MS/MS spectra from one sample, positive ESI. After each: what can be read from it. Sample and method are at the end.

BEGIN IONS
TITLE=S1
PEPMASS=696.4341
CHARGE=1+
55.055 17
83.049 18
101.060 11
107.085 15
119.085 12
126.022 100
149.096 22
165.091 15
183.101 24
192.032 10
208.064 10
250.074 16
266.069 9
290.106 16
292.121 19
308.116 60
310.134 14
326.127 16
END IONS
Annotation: Small ions: 149.096 C10H13O+, 119.085 C9H11+, 107.085 C8H11+, 101.060 C5H9O2+, 83.049 C5H7O+, 55.055 C4H7+. No confident formula. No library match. RT = 301 s

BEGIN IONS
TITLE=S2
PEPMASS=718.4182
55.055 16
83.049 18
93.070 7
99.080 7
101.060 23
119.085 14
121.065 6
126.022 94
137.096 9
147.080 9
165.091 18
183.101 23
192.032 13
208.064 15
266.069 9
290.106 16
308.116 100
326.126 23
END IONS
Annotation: Small ions: 137.096 C9H13O+, 121.065 C8H9O+, 119.085 C9H11+, 101.060 C5H9O2+, 99.080 C6H11O+, 93.070 C7H9+, 83.049 C5H7O+, 55.055 C4H7+. No confident formula. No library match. RT = 301 s

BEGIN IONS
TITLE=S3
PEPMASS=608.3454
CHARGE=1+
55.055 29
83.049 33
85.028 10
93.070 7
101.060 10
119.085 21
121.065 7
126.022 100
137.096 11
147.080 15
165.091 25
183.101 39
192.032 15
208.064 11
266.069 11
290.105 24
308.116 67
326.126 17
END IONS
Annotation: Ranked ion formulas (unconfirmed): C29H54NO10S+ (100% of fragment height). If C29H54NO10S+: fragment formulas: 326.126 C12H24NO7S+, 308.116 C12H22NO6S+, 290.105 C12H20NO5S+, 266.069 C9H16NO6S+, 208.064 C7H14NO4S+, 192.032 C6H10NO4S+, 183.101 C10H15O3+, 165.091 C10H13O2+, 147.080 C10H11O+, 137.096 C9H13O+, 126.022 C2H8NO3S+, 121.065 C8H9O+, 119.085 C9H11+, 101.060 C5H9O2+, 93.070 C7H9+, 85.028 C4H5O2+, 83.049 C5H7O+, 55.055 C4H7+. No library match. RT = 303 s

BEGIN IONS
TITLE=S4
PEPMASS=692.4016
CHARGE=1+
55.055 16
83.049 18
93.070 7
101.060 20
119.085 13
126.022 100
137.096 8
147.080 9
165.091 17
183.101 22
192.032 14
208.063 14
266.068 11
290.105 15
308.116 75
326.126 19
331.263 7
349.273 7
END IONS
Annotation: Small ions: 137.096 C9H13O+, 119.085 C9H11+, 101.060 C5H9O2+, 93.070 C7H9+, 83.049 C5H7O+, 55.055 C4H7+. No confident formula. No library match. RT = 303 s

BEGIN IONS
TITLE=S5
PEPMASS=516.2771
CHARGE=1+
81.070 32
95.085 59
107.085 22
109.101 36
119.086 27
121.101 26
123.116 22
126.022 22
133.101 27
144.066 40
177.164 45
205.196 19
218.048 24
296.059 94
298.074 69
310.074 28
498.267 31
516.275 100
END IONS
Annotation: Precursor loses H2O to 498.267. Ranked ion formulas (unconfirmed): C29H42NO5S+ (100% of fragment height). If C29H42NO5S+: assigned ions: 498.267 C29H40NO4S+, 310.074 C14H16NO5S+, 298.074 C13H16NO5S+, 296.059 C13H14NO5S+, 218.048 C8H12NO4S+, 205.196 C15H25+, 177.164 C13H21+, 144.066 C6H10NO3+, 126.022 C2H8NO3S+, 119.086 C9H11+, 109.101 C8H13+, 107.085 C8H11+, 95.085 C7H11+, 81.070 C6H9+. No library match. RT = 303 s

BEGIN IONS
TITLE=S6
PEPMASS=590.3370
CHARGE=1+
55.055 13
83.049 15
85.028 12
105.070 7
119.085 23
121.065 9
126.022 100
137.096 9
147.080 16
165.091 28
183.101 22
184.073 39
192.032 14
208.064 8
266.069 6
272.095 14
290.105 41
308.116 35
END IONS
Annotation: Small ions: 137.096 C9H13O+, 121.065 C8H9O+, 119.085 C9H11+, 105.070 C8H9+, 85.028 C4H5O2+, 83.049 C5H7O+, 55.055 C4H7+. No confident formula. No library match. RT = 304 s

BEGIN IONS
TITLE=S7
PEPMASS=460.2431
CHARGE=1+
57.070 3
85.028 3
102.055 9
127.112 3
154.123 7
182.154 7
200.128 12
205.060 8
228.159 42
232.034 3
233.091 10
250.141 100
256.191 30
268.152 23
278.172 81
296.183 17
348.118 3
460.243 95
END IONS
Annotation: Small ions: 154.123 C9H16NO+, 102.055 C4H8NO2+. Ranked ion formulas (unconfirmed): C20H40NNaO7P+ (100% of fragment height). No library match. RT = 304 s

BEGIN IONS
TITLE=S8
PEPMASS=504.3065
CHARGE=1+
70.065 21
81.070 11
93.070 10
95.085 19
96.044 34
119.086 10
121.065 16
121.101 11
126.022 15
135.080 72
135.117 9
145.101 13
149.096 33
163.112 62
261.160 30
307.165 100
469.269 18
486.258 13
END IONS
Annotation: Ion formula probably C27H42N3O6+. RT = 304 s.
Fragment ions: 70.065 C4H8N+; 81.070 C6H9+; 93.070 C7H9+; 95.085 C7H11+; 96.044 C5H6NO+; 119.086 C9H11+; 121.065 C8H9O+; 135.080 C9H11O+; 145.101 C11H13+; 149.096 C10H13O+; 163.112 C11H15O+; 261.160 C15H21N2O2+; 307.165 C16H23N2O4+; 469.269 C27H37N2O5+ (loss of H2O + NH3)

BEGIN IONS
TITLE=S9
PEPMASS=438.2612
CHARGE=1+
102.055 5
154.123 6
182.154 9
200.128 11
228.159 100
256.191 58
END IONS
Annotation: Ranked ion formulas (unconfirmed): C20H41NO7P+ (100% of fragment height). The first would be C20H40NO7P as [M+H]+. If C20H41NO7P+: fragment formulas: 256.191 C14H26NO3+, 228.159 C12H22NO3+, 200.128 C10H18NO3+, 182.154 C11H20NO+, 154.123 C9H16NO+, 102.055 C4H8NO2+. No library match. RT = 305 s

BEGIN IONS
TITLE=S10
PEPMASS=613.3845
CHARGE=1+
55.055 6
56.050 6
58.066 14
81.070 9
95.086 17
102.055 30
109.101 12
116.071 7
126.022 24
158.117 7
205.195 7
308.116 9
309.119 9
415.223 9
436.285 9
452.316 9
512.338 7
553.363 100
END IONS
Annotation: Ion formula probably C35H53N2O7+. RT = 305 s.
Fragment ions: 55.055 C4H7+; 56.050 C3H6N+; 58.066 C3H8N+; 81.070 C6H9+; 95.086 C7H11+; 102.055 C4H8NO2+; 109.101 C8H13+; 116.071 C5H10NO2+; 158.117 C8H16NO2+; 205.195 C15H25+; 415.223 C23H31N2O5+; 436.285 C28H38NO3+; 452.316 C29H42NO3+; 512.338 C31H46NO5+; 553.363 C33H49N2O5+ (loss of C2H4O2)

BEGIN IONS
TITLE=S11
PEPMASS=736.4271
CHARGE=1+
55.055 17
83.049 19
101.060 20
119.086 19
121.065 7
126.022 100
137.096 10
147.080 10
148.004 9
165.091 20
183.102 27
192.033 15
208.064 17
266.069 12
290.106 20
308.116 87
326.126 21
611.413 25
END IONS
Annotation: Small ions: 137.096 C9H13O+, 121.065 C8H9O+, 119.086 C9H11+, 101.060 C5H9O2+, 83.049 C5H7O+, 55.055 C4H7+. Ranked ion formulas (unconfirmed): C36H66NO12S+ (97% of fragment height). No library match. RT = 305 s

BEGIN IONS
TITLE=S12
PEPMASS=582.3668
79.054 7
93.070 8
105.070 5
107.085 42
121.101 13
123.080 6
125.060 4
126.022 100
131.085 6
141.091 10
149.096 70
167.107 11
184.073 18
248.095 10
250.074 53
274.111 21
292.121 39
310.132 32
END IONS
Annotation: Small ions: 149.096 C10H13O+, 141.091 C8H13O2+, 131.085 C10H11+, 123.080 C8H11O+, 107.085 C8H11+, 105.070 C8H9+, 93.070 C7H9+, 79.054 C6H7+. No confident formula. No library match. RT = 306 s

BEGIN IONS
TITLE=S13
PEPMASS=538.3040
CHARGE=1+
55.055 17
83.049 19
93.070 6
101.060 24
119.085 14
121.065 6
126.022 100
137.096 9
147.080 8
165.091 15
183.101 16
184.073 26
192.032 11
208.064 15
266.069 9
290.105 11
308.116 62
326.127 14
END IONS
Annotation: Ranked ion formulas (unconfirmed): C25H48NO9S+ (100% of fragment height). If C25H48NO9S+: fragment formulas: 326.127 C12H24NO7S+, 308.116 C12H22NO6S+, 290.105 C12H20NO5S+, 266.069 C9H16NO6S+, 208.064 C7H14NO4S+, 192.032 C6H10NO4S+, 183.101 C10H15O3+, 165.091 C10H13O2+, 147.080 C10H11O+, 137.096 C9H13O+, 121.065 C8H9O+, 119.085 C9H11+, 101.060 C5H9O2+, 93.070 C7H9+, 83.049 C5H7O+, 55.055 C4H7+. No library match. RT = 306 s

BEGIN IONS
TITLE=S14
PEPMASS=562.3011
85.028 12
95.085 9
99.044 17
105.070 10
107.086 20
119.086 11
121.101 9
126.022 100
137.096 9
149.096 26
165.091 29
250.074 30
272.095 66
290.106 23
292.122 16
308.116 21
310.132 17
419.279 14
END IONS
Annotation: Ion formula probably C27H48NO9S+. RT = 308 s.
Fragment ions: 85.028 C4H5O2+; 95.085 C7H11+; 99.044 C5H7O2+; 105.070 C8H9+; 107.086 C8H11+; 119.086 C9H11+; 126.022 C2H8NO3S+; 137.096 C9H13O+; 149.096 C10H13O+; 165.091 C10H13O2+; 250.074 C9H16NO5S+; 272.095 C12H18NO4S+; 290.106 C12H20NO5S+; 292.122 C12H22NO5S+; 308.116 C12H22NO6S+; 310.132 C12H24NO6S+; 419.279 C25H39O5+

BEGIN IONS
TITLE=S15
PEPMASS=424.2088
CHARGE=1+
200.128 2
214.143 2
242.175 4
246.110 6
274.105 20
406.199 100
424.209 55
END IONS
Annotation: Precursor loses H2O to 406.199. Ranked ion formulas (unconfirmed): C18H35NO8P+ (100% of fragment height); C23H31NNaO5+ (100% of fragment height). The first would be C18H34NO8P as [M+H]+. If C18H35NO8P+: fragment formulas: 406.199 C18H33NO7P+, 274.105 C8H21NO7P+, 246.110 C7H21NO6P+. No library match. RT = 308 s

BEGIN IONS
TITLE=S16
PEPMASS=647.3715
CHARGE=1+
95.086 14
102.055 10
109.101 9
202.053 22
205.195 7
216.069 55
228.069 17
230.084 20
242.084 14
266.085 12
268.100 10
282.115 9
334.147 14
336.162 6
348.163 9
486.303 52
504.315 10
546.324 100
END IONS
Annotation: Small ions: 109.101 C8H13+, 102.055 C4H8NO2+, 95.086 C7H11+. Ranked ion formulas (unconfirmed): C35H55N2O7S+ (100% of fragment height). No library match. RT = 308 s

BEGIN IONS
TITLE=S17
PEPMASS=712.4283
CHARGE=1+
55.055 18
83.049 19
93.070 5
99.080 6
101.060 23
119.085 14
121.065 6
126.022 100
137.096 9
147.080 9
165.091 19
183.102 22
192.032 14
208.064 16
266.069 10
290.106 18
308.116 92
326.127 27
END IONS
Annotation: Small ions: 137.096 C9H13O+, 121.065 C8H9O+, 119.085 C9H11+, 101.060 C5H9O2+, 99.080 C6H11O+, 93.070 C7H9+, 83.049 C5H7O+, 55.055 C4H7+. No confident formula. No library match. RT = 311 s

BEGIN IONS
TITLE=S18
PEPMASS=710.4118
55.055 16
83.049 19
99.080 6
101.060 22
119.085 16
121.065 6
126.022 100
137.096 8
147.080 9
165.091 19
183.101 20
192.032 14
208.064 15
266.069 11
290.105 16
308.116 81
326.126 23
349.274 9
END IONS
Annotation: Small ions: 137.096 C9H13O+, 121.065 C8H9O+, 119.085 C9H11+, 101.060 C5H9O2+, 99.080 C6H11O+, 83.049 C5H7O+, 55.055 C4H7+. Ranked ion formulas (unconfirmed): C34H64NO12S+ (100% of fragment height). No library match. RT = 311 s

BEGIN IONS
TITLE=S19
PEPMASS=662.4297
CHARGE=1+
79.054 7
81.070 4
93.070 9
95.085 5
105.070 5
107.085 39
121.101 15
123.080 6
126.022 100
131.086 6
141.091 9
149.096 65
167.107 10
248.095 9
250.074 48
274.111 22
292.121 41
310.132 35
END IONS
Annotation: Ion formula probably C34H64NO9S+. RT = 312 s.
Fragment ions: 79.054 C6H7+; 93.070 C7H9+; 95.085 C7H11+; 105.070 C8H9+; 107.085 C8H11+; 123.080 C8H11O+; 126.022 C2H8NO3S+; 131.086 C10H11+; 141.091 C8H13O2+; 149.096 C10H13O+; 167.107 C10H15O2+; 248.095 C10H18NO4S+; 250.074 C9H16NO5S+; 274.111 C12H20NO4S+; 292.121 C12H22NO5S+; 310.132 C12H24NO6S+

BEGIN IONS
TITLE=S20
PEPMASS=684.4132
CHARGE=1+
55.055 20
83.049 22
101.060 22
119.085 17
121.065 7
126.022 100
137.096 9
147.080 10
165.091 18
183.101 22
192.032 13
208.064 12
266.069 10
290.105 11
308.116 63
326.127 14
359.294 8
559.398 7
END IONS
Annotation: Ion formula probably C34H63NNaO9S+. This ion alone may not settle the call. RT = 313 s.
Fragment ions: 55.055 C4H7+; 83.049 C5H7O+; 101.060 C5H9O2+; 119.085 C9H11+; 121.065 C8H9O+; 126.022 C2H8NO3S+; 137.096 C9H13O+; 147.080 C10H11O+; 165.091 C10H13O2+; 183.101 C10H15O3+; 192.032 C6H10NO4S+; 208.064 C7H14NO4S+; 266.069 C9H16NO6S+; 290.105 C12H20NO5S+; 308.116 C12H22NO6S+; 326.127 C12H24NO7S+; 359.294 C24H39O2+

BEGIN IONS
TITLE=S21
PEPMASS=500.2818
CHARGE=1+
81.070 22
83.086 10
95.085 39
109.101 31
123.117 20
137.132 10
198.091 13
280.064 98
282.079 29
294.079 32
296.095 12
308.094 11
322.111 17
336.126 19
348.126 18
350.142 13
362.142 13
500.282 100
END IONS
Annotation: Small ions: 137.132 C10H17+, 109.101 C8H13+, 95.085 C7H11+, 83.086 C6H11+, 81.070 C6H9+. Ranked ion formulas (unconfirmed): C29H42NO4S+ (100% of fragment height). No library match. RT = 313 s

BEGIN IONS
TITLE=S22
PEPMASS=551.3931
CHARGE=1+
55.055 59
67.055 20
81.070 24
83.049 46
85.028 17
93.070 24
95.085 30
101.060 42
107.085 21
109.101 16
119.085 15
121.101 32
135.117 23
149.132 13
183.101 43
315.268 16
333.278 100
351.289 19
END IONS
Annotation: Ion formula probably C30H56NaO7+. This spectrum alone may not be enough to confirm it. RT = 314 s.
Fragment ions: 55.055 C4H7+; 67.055 C5H7+; 81.070 C6H9+; 83.049 C5H7O+; 85.028 C4H5O2+; 93.070 C7H9+; 95.085 C7H11+; 101.060 C5H9O2+; 107.085 C8H11+; 109.101 C8H13+; 119.085 C9H11+; 149.132 C11H17+; 183.101 C10H15O3+; 333.278 C22H37O2+; 351.289 C22H39O3+

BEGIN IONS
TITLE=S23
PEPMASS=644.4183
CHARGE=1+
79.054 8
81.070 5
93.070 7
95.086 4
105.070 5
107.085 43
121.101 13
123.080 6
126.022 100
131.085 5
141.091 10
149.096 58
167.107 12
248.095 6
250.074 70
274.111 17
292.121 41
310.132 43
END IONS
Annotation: Ion formula probably C34H62NO8S+. This ion alone may not settle the call. RT = 315 s.
Fragment ions: 79.054 C6H7+; 81.070 C6H9+; 93.070 C7H9+; 105.070 C8H9+; 107.085 C8H11+; 123.080 C8H11O+; 126.022 C2H8NO3S+; 131.085 C10H11+; 141.091 C8H13O2+; 149.096 C10H13O+; 167.107 C10H15O2+; 248.095 C10H18NO4S+; 250.074 C9H16NO5S+; 274.111 C12H20NO4S+; 292.121 C12H22NO5S+; 310.132 C12H24NO6S+

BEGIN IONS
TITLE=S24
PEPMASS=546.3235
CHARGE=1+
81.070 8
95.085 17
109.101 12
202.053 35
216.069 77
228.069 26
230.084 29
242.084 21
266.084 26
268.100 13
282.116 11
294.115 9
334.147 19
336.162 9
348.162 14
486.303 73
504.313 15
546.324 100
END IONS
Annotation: Precursor loses C2H2O to 504.313, C2H4O2 to 486.303. Small ions: 109.101 C8H13+, 95.085 C7H11+, 81.070 C6H9+. Ranked ion formulas (unconfirmed): C31H48NO5S+ (100% of fragment height). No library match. RT = 316 s

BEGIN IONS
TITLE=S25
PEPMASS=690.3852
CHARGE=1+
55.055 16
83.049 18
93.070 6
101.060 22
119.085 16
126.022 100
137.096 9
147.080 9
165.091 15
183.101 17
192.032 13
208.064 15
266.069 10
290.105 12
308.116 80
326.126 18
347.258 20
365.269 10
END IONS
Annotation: Small ions: 137.096 C9H13O+, 119.085 C9H11+, 101.060 C5H9O2+, 93.070 C7H9+, 83.049 C5H7O+, 55.055 C4H7+. No confident formula. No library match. RT = 318 s

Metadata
Source given for the study: environmental samples
Instrument: Q Exactive
Preparation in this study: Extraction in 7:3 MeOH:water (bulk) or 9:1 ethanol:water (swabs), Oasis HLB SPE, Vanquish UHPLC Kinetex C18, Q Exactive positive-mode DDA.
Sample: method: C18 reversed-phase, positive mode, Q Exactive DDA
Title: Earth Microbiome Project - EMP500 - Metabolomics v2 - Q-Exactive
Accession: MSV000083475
